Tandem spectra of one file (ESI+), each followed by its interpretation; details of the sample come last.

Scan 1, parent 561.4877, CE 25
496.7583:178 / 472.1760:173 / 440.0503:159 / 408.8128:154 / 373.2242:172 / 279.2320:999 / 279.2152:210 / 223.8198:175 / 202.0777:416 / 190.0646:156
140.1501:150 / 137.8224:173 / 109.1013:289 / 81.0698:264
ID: Ion formula probably C36H65O4+. Retention 30.8 min.

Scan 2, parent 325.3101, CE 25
325.3105:414 [C21H41O2+ (precursor)] / 271.1190:258 / 265.2529:999 [C18H33O+ loss of C3H8O] / 247.2420:741 [C18H31+ loss of C3H10O2] / 226.0998:252 / 202.0777:674 / 176.8979:227 / 171.9254:254 / 149.1326:285 [C11H17+] / 135.1168:283 [C10H15+]
115.0752:240 [C6H11O2+] / 83.0857:390 [C6H11+]
ID: Probably FA 18:1 ester of propanol, C21H40O2, as [M+H]+. Retention 30.3 min.

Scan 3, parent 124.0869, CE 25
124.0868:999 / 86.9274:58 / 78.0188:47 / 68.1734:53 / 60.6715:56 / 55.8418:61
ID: Composition C6H10N3+; not identified further. A better scan would help confirm this. Retention 31.0 min.

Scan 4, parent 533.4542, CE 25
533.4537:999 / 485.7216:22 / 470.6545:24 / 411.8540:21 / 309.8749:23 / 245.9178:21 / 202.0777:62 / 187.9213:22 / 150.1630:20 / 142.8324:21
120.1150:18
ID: Composition C32H62NaO4+; not identified further. Another ion of the same compound would help confirm this. Retention 30.7 min.

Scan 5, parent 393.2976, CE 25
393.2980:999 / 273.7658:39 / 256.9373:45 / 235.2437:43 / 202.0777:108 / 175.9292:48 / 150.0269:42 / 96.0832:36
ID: Composition C22H42NaO4+; not identified further. Another ion of the same compound would help confirm this. Retention 30.7 min.

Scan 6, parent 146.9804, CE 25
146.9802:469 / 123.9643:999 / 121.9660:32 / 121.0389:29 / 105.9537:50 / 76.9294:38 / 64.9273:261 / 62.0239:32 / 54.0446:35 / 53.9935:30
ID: Probably not a sample metabolite as such: magnesium adduct ion, MgC2H4N2O2Cl+. Retention 30.1 min.

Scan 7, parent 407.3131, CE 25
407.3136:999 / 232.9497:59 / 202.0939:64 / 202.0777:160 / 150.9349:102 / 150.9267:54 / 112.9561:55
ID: Ion formula probably C23H44NaO4+. Another ion of the same compound would help confirm this. Retention 30.9 min.

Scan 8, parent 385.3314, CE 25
349.0131:219 / 268.2332:214 / 265.2526:999 [C18H33O+] / 247.2418:526 / 202.0777:645 / 194.8347:239 / 186.1973:248 / 172.8264:278 / 153.9743:215 / 135.1168:233 [C10H15+]
111.1170:240 [C8H15+] / 109.1009:280 [C8H13+] / 103.0752:537 [C5H11O2+] / 97.1009:409 [C7H13+] / 95.0855:406 [C7H11+] / 83.0855:374 [C6H11+] / 81.0699:263 [C6H9+] / 71.0856:319 [C5H11+]
ID: Ion C23H45O4+, likely [M+H]+ of C23H44O4; structure open. Retention 30.9 min.
Possible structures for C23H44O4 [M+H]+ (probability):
- (1-ethoxy-3-hydroxypropan-2-yl) (Z)-octadec-9-enoate, CCCCCCCCC=CCCCCCCCC(=O)OC(CO)COCC: 0.13
- not listed: 0.87

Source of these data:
Sample origin: Homo sapiens
Mass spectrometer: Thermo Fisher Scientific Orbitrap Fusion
Extract: methanol
Material: infant stool
Clinical group: maternal vitamin D deficient (25-D <20 ng/mL)
Run details: vitamin d status: Low; chromatography: Reversed phase; Phenomenex Luna C18 (100 mm x 1 mm, 3-micron, 100 angstrom Pore); sample source: Infant Stool MS Ionization
Study: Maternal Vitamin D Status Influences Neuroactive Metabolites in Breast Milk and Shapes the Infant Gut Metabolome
